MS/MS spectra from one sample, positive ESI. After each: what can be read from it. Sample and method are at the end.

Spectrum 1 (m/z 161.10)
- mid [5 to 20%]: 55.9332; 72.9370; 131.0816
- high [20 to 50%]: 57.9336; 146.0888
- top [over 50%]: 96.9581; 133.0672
Likely inorganic or metal-containing ion. This scan alone may not settle the call. RT = 10.5 min

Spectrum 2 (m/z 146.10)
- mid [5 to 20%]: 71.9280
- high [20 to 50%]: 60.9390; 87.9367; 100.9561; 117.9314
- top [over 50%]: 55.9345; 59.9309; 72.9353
Likely inorganic or metal-containing ion. RT = 10.5 min

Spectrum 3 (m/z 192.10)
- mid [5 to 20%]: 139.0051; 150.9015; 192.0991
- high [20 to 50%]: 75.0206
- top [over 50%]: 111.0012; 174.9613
Likely inorganic or metal-containing ion. This scan alone may not settle the call. RT = 10.5 min

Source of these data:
Species: Mus musculus
Mass spectrometer: ABI Sciex 5600 TripleTOF
Sample: treatment: none (chow diet); genotype: Ahr heterozygous (Ahr+/-); material: serum; chromatography: Reversed phase; ACQUITY UPLC BEH C18 (100 x 2.1mm,1.7um)
Data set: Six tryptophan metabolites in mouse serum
